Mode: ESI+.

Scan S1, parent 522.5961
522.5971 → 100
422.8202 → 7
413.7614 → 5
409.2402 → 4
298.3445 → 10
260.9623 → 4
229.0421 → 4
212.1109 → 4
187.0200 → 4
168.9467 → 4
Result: Best ion formula, uncertain: C36H76N+. Retention time: 464 s.

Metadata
MS platform: impact
Run type: blank
Method: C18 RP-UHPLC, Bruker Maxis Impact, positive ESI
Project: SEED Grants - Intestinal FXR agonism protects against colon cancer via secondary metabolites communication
